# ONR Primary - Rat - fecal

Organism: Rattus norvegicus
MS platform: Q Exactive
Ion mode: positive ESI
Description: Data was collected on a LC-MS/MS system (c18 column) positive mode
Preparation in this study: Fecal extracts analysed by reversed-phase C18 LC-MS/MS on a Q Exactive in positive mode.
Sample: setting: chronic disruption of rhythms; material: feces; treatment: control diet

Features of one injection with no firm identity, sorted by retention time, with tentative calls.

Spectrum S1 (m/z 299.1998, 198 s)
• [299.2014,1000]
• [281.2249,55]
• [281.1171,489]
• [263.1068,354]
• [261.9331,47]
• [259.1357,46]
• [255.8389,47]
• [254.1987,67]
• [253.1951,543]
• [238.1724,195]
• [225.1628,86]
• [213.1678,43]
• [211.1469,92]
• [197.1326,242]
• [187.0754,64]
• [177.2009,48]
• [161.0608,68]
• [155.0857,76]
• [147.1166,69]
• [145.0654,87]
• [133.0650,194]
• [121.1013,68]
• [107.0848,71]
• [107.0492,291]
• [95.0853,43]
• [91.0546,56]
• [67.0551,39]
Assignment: Best ion formula, uncertain: C20H27O2+. (p = 0.50).
Fragment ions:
299.2014: precursor
253.1951: C19H25+ (loss of CH2O2)
238.1724: C18H22+•
197.1326: C15H17+
187.0754: C12H11O2+
161.0608: C10H9O2+
155.0857: C12H11+
147.1166: C11H15+
145.0654: C10H9O+
133.0650: C9H9O+
121.1013: C9H13+
107.0848: C8H11+
107.0492: C7H7O+
95.0853: C7H11+
91.0546: C7H7+
67.0551: C5H7+

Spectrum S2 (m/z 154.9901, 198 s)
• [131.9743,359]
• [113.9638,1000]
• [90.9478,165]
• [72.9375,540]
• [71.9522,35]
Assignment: Reads as inorganic or metal-containing ion. (p = 0.80)

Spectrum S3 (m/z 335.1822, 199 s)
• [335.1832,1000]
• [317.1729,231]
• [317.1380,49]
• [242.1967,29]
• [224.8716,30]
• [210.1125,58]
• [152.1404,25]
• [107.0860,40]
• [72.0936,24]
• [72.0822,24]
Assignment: Best ion formula, uncertain: C17H28NaO5+. A better scan would help confirm this. (p = 0.82).
Fragment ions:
335.1832: precursor
317.1729: C17H26NaO4+ (loss of H2O)
107.0860: C8H11+

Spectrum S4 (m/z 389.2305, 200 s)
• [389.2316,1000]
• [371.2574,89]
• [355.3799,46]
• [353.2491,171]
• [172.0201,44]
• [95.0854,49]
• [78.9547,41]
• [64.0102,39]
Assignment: Ion formula C21H34NaO5+; adduct and structure open. A better scan would help confirm this.

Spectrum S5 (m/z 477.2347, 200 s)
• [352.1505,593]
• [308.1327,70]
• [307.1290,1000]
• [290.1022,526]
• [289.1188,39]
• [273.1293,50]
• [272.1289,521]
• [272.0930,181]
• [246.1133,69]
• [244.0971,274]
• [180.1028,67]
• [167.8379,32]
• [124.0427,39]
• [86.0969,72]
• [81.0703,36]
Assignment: Small ions: 86.0969 C5H12N+. Ranked ion formulas (unconfirmed): C23H33N4O7+ (90% of fragment height).

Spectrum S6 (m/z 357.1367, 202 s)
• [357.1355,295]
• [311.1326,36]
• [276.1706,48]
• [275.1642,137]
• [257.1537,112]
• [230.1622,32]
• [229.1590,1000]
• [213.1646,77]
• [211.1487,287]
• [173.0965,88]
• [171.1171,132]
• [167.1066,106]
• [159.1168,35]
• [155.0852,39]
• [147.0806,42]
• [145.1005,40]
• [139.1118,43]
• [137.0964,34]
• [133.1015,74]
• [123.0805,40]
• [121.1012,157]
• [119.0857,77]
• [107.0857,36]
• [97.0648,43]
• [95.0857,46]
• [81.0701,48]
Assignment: Ion C17H25O6S+, likely [M+H]+ of C17H24O6S; structure open. (p = 0.72).
Fragment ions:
357.1355: precursor
275.1642: C17H23O3+ (loss of H2O3S)
257.1537: C17H21O2+ (loss of H4O4S)
229.1590: C16H21O+
213.1646: C16H21+
211.1487: C16H19+
173.0965: C12H13O+
171.1171: C13H15+
167.1066: C10H15O2+
147.0806: C10H11O+
139.1118: C9H15O+
133.1015: C10H13+
123.0805: C8H11O+
121.1012: C9H13+
119.0857: C9H11+
97.0648: C6H9O+
95.0857: C7H11+
81.0701: C6H9+

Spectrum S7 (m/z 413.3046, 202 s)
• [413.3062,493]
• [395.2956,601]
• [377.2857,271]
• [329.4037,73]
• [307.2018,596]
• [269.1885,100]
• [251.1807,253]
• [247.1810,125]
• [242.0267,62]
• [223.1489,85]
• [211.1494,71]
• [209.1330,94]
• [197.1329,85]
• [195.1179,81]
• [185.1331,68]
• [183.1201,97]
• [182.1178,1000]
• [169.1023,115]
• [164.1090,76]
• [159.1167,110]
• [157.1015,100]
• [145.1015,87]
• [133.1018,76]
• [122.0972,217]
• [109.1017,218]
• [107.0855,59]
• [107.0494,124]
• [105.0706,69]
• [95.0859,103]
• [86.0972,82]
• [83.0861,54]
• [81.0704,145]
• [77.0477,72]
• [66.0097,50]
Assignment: Ion C27H41O3+, likely [M+H-2H2O]+ of C27H44O5; structure open.

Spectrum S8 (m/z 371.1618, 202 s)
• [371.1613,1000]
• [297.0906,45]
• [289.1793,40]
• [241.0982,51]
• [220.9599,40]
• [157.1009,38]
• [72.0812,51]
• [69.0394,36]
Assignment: Best ion formula, uncertain: C20H28KO4+. This ion alone may not settle the call.

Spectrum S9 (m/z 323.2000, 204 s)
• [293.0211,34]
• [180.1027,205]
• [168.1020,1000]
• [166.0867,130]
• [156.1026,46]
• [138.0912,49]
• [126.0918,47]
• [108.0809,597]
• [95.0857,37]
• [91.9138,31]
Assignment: Small ions: 108.0809 C7H10N+.

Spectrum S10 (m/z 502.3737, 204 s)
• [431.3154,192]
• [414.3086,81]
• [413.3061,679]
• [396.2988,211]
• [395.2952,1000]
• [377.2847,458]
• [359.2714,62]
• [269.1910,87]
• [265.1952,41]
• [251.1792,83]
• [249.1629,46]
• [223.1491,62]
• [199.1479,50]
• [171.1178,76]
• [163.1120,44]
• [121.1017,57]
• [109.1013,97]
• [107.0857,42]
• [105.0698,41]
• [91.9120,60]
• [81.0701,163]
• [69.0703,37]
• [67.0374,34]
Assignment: Ion C27H52NO7+, likely [M+NH4]+ of C27H48O7; structure open. Some main peaks are unassigned, so the spectrum may be mixed.

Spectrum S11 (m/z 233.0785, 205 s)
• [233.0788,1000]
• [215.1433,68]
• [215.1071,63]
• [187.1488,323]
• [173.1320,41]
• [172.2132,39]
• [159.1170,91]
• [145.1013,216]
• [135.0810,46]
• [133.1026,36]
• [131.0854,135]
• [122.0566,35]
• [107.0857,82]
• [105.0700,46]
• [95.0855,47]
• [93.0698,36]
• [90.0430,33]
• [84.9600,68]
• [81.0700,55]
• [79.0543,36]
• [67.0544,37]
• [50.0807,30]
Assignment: Ion C11H14NaO4+, likely [M+Na]+ of C11H14O4; structure open. (p = 0.82).
Fragment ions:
233.0788: precursor
135.0810: C9H11O+ (loss of C2H3NaO3)
131.0854: C10H11+
107.0857: C8H11+
105.0700: C8H9+
95.0855: C7H11+
93.0698: C7H9+
81.0700: C6H9+
79.0543: C6H7+
67.0544: C5H7+
Structure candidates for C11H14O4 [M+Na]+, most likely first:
COc1ccc(CCC(=O)O)cc1OC (13%)
not listed (87%)

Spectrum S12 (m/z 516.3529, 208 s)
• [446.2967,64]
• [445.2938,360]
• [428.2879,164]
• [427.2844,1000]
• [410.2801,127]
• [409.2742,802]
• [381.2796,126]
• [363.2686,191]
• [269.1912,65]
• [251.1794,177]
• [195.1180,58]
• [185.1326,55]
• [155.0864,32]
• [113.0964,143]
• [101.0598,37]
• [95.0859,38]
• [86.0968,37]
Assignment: Ion C27H50NO8+, likely [M+NH4]+ of C27H46O8; structure open. (p = 0.87).
Fragment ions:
445.2938: C27H41O5+ (loss of H9NO3)
427.2844: C27H39O4+ (loss of H11NO4)
381.2796: C26H37O2+
269.1912: C19H25O+
251.1794: C19H23+
195.1180: C15H15+
185.1326: C14H17+
113.0964: C7H13O+

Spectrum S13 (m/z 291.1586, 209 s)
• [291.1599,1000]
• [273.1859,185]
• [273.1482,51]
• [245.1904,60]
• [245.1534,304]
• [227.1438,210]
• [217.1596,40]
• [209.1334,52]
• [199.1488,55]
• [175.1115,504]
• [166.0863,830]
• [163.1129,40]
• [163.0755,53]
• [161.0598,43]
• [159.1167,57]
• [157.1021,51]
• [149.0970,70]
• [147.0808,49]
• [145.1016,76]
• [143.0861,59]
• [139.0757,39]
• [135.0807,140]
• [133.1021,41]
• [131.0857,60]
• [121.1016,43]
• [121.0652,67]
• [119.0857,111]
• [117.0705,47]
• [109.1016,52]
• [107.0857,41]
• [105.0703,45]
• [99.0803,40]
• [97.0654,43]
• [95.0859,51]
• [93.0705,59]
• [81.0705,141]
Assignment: Best ion formula, uncertain: C17H23O4+. (p = 0.72).
Fragment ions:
291.1599: precursor
273.1482: C17H21O3+ (loss of H2O)
245.1534: C16H21O2+ (loss of CH2O2)
227.1438: C16H19O+ (loss of CH2O2 + H2O)
217.1596: C15H21O+ (loss of C2H2O3)
209.1334: C16H17+ (loss of CH6O4)
199.1488: C15H19+ (loss of C2H4O4)
175.1115: C12H15O+
163.1129: C11H15O+
163.0755: C10H11O2+
161.0598: C10H9O2+
159.1167: C12H15+
157.1021: C12H13+
149.0970: C10H13O+
147.0808: C10H11O+
145.1016: C11H13+
143.0861: C11H11+
139.0757: C8H11O2+
135.0807: C9H11O+
133.1021: C10H13+
131.0857: C10H11+
121.1016: C9H13+
121.0652: C8H9O+
119.0857: C9H11+
117.0705: C9H9+
109.1016: C8H13+
107.0857: C8H11+
105.0703: C8H9+
99.0803: C6H11O+
97.0654: C6H9O+
95.0859: C7H11+
93.0705: C7H9+
81.0705: C6H9+

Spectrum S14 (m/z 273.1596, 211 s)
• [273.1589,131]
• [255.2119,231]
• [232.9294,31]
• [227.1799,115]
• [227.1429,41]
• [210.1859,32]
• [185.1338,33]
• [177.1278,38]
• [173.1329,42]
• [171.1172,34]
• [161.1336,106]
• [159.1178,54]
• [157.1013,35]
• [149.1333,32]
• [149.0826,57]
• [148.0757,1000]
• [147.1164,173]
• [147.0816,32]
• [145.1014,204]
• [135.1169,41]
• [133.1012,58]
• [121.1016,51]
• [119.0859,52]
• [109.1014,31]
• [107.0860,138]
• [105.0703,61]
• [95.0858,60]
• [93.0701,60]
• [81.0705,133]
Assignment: Best ion formula, uncertain: C16H21N2O2+. This spectrum alone may not be enough to confirm it. (p = 0.75).
Fragment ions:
273.1589: precursor
173.1329: C13H17+
161.1336: C12H17+
159.1178: C12H15+
148.0757: C9H10NO+
147.1164: C11H15+
145.1014: C11H13+
135.1169: C10H15+
133.1012: C10H13+
121.1016: C9H13+
119.0859: C9H11+
107.0860: C8H11+
105.0703: C8H9+
95.0858: C7H11+
93.0701: C7H9+
81.0705: C6H9+

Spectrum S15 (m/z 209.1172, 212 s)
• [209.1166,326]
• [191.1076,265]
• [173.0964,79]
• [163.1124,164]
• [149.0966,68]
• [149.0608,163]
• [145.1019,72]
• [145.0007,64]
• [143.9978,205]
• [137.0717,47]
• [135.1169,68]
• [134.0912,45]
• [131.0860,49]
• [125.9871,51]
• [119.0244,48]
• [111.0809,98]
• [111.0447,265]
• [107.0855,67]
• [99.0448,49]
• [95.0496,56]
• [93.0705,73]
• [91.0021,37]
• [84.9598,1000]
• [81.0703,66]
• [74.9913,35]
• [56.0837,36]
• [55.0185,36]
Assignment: Ion formula C12H17O3+; adduct and structure open. Some main peaks are unassigned, so the spectrum may be mixed.

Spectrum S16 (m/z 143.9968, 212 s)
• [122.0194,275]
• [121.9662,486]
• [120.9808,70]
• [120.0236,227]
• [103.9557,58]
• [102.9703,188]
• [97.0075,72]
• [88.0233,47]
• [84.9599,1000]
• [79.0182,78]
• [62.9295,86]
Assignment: Reads as inorganic or metal-containing ion. A better scan would help confirm this. (p = 0.78)
